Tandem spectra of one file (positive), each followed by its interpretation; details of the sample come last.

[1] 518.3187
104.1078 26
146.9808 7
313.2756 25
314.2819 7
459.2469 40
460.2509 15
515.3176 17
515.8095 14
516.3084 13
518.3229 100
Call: A weak lead: LPC 16:0, C24H50NO7P, [M+Na]+. Retention time: 41.2 min.
Fragment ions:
104.1078 = C5H14NO+
146.9808 = C2H5NaO4P+
313.2756 = C19H37O3+
459.2469 = C21H41NaO7P+ (loss of C3H9N)
518.3229 = C24H50NNaO7P+ (precursor)

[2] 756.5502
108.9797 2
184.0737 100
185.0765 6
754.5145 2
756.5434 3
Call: Likely the lipid PC 34:3 (C42H78NO8P, [M+H]+). Retention time: 41.5 min.

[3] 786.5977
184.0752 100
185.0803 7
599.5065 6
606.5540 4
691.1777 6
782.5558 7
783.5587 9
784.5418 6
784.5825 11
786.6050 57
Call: The ion is C44H85NO8P+. Class: Glycerophospholipids. A better scan would help confirm this. Retention time: 41.7 min.
Fragment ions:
606.5540 = C35H77NO4P+ (loss of C9H8O4)
786.6050 = C44H85NO8P+ (precursor)

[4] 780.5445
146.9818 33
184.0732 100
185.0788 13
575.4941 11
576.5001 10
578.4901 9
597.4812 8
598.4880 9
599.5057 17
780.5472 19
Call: Likely the lipid PC 36:5 (C44H78NO8P, [M+H]+). A better scan would help confirm this. Retention time: 42.1 min.
Fragment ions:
576.5001 = C36H66NO4+
599.5057 = C39H67O4+ (loss of C5H12NO4P)
780.5472 = C44H79NO8P+ (precursor)

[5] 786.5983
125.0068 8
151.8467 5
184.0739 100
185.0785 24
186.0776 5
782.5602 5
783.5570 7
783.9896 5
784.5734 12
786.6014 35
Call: The ion is C44H85NO8P+. Class: Glycerophospholipids. A better scan would help confirm this. Retention time: 42.8 min.

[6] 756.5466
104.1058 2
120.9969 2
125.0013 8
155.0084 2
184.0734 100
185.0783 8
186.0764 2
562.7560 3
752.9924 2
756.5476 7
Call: Ion C42H79NO8P+, likely [M+H]+ of C42H78NO8P; structure open. Class: Glycerophospholipids. A better scan would help confirm this. Retention time: 43.2 min.
Fragment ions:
125.0013 = C2H6O4P+
756.5476 = C42H79NO8P+ (precursor)

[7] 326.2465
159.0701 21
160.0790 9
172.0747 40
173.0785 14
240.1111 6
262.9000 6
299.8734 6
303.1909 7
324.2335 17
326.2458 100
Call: Tentative composition C22H32NO+. A better scan would help confirm this. Retention time: 43.6 min.

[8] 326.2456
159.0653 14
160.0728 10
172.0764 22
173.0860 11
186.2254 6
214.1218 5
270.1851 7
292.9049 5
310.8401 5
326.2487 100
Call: Tentative composition C22H32NO+. Retention time: 43.7 min.

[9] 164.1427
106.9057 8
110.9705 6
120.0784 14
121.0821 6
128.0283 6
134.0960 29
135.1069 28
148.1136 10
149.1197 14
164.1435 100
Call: The ion is C11H18N+. A better scan would help confirm this. Retention time: 44.4 min.

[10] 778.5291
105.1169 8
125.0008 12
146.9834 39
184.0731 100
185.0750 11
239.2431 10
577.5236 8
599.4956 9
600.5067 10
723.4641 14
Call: A weak lead: PC 36:6, C44H76NO8P, [M+H]+. Retention time: 44.8 min.
Fragment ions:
125.0008 = C2H6O4P+
146.9834 = C4H4O4P+
577.5236 = C37H69O4+
600.5067 = C35H71NO4P+ (loss of C9H6O4)

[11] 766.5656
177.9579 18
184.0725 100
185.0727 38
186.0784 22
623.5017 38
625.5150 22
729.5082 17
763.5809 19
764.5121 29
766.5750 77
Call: Tentative composition C44H81NO7P+. A better scan would help confirm this. Retention time: 45.2 min.

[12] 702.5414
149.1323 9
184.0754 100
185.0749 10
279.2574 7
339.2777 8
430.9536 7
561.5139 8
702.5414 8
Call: Ion C39H77NO7P+, likely [M+H]+ of C39H76NO7P; structure open. Retention time: 45.3 min.
Fragment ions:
149.1323 = C11H17+
702.5414 = C39H77NO7P+ (precursor)

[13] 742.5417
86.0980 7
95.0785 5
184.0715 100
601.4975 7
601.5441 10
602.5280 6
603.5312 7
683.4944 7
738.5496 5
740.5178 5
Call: Ion C41H77NO8P+, likely [M+H]+ of C41H76NO8P; structure open. Retention time: 45.3 min.
Fragment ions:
86.0980 = C5H12N+
602.5280 = C35H73NO4P+ (loss of C6H4O4)
683.4944 = C39H72O7P+ (loss of C2H5NO)

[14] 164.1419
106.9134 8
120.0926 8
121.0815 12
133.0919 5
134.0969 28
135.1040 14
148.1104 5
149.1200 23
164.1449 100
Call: Ion C11H18N+, likely [M+H]+ of C11H17N; structure open. Retention time: 45.4 min.
Fragment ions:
134.0969 = C9H12N+ (loss of C2H6)
148.1104 = C10H14N+ (loss of CH4)
164.1449 = C11H18N+ (precursor)

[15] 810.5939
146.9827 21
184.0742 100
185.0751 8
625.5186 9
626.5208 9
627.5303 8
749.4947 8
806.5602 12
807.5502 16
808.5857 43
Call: Ion C46H85NO8P+, likely [M+H]+ of C46H84NO8P; structure open. Class: Glycerophospholipids. Retention time: 46.0 min.
Fragment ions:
146.9827 = C4H4O4P+

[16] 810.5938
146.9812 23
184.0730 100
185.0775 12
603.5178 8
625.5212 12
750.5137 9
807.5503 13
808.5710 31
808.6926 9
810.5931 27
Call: Ion C46H85NO8P+, likely [M+H]+ of C46H84NO8P; structure open. Class: Glycerophospholipids. Retention time: 46.1 min.

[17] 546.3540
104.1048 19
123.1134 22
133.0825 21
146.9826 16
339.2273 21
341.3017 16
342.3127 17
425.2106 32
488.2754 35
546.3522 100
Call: A weak lead: LPC 18:0 or its isomer PC O-18:0, C26H54NO7P, [M+Na]+. Retention time: 46.3 min.
Fragment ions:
339.2273 = C16H36O5P+
341.3017 = C21H41O3+
488.2754 = C22H44NNaO7P+ (loss of C4H10)
546.3522 = C26H54NNaO7P+ (precursor)

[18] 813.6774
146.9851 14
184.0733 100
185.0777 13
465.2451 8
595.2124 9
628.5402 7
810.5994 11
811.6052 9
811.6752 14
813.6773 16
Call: Tentative composition C47H94N2O6P+. Retention time: 46.4 min.
Fragment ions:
146.9851 = C4H4O4P+
628.5402 = C37H75NO4P+ (loss of C10H19NO2)
813.6773 = C47H94N2O6P+ (precursor)

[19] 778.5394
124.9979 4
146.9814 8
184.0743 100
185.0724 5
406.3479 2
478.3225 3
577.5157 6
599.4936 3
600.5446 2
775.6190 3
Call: Ion C44H77NO8P+, likely [M+H]+ of C44H76NO8P; structure open. Class: Glycerophospholipids. Retention time: 46.6 min.

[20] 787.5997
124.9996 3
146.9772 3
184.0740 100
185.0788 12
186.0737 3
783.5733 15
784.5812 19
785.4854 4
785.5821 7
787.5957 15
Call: Tentative composition C44H85NO8P+. The selected precursor is its M+1 isotope peak. Retention time: 46.7 min.

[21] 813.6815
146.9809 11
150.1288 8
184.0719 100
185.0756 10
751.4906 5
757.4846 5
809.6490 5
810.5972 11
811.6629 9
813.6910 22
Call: Likely the lipid SM 42:2;O2 (C47H93N2O6P, [M+H]+). Retention time: 46.7 min.
Fragment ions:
150.1288 = C10H16N+
813.6910 = C47H94N2O6P+ (precursor)

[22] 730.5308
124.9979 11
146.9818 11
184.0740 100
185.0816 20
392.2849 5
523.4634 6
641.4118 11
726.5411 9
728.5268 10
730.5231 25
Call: Likely the lipid PC 32:2 (C40H76NO8P, [M+H]+). Retention time: 47.3 min.
Fragment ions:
185.0816 = C9H13O4+

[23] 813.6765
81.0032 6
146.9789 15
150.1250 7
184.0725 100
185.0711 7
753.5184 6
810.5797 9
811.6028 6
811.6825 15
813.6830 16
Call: Tentative composition C47H94N2O6P+. Retention time: 47.3 min.

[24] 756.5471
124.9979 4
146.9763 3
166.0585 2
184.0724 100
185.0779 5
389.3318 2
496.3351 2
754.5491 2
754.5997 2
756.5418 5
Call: Ion C42H79NO8P+, likely [M+H]+ of C42H78NO8P; structure open. Class: Glycerophospholipids. A better scan would help confirm this. Retention time: 47.4 min.

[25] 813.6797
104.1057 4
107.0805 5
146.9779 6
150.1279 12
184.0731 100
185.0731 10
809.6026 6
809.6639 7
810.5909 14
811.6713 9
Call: Ion C47H94N2O6P+, likely [M+H]+ of C47H93N2O6P; structure open. Class: Sphingolipids. Retention time: 47.5 min.
Fragment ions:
104.1057 = C5H14NO+
107.0805 = C3H11N2O2+
150.1279 = C10H16N+

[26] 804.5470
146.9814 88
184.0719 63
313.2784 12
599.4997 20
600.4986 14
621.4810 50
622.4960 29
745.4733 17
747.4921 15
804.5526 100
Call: A weak lead: PC 36:4, C44H80NO8P, [M+Na]+. Retention time: 47.6 min.
Fragment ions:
146.9814 = C2H5NaO4P+
745.4733 = C41H71NaO8P+ (loss of C3H9N)
747.4921 = C41H73NaO8P+ (loss of C3H7N)
804.5526 = C44H80NNaO8P+ (precursor)

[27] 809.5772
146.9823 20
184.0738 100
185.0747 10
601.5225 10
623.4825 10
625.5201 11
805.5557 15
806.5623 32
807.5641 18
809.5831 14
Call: Tentative composition C45H82N2O8P+. Retention time: 47.6 min.

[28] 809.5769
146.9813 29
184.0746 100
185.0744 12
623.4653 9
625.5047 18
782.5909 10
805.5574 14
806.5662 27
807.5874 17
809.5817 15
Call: Tentative composition C45H82N2O8P+. Retention time: 47.7 min.

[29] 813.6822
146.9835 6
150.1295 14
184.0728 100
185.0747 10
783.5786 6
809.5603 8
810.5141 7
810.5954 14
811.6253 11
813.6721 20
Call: Likely the lipid SM 42:2;O2 (C47H93N2O6P, [M+H]+). Retention time: 47.8 min.
Fragment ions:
146.9835 = C4H4O4P+
150.1295 = C10H16N+

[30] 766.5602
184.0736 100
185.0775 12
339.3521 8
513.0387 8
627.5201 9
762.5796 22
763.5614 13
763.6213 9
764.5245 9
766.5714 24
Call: Ion C40H81NO10P+, likely [M+H]+ of C40H80NO10P; structure open. Class: Glycerophospholipids. A better scan would help confirm this. Retention time: 47.9 min.
Fragment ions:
627.5201 = C37H71O7+ (loss of C3H10NO3P)

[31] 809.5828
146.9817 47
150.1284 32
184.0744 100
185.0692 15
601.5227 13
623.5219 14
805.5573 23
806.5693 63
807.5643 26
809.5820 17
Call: Tentative composition C45H82N2O8P+. Retention time: 48.0 min.
Fragment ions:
150.1284 = C10H16N+
809.5820 = C45H82N2O8P+ (precursor)

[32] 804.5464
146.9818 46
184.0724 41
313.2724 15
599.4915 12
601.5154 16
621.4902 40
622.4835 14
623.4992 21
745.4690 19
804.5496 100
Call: Tentative composition C46H79NO8P+. Class: Glycerophospholipids. Retention time: 48.1 min.
Fragment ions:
313.2724 = C19H37O3+
804.5496 = C46H79NO8P+ (precursor)

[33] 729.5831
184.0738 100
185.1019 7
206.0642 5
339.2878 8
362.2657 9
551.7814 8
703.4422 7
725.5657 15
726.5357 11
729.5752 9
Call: A weak lead: SM 36:2;O2, C41H81N2O6P, [M+H]+. Retention time: 48.3 min.
Fragment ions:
339.2878 = C21H39O3+

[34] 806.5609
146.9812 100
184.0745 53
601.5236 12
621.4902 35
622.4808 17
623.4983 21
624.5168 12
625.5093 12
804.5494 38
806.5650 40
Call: Tentative composition C46H81NO8P+. A better scan would help confirm this. Retention time: 48.5 min.
Fragment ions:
601.5236 = C39H69O4+
806.5650 = C46H81NO8P+ (precursor)

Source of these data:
Source: Homo sapiens
Acquired on: maXis
Study design: Metabolomics of human cystic fibrosis lung tissue samples analysed by mass spectrometry.
Run details: clinical group: cystic fibrosis; material: lung tissue; method: maXis instrument
Title: CysticFibrosis LungTissue
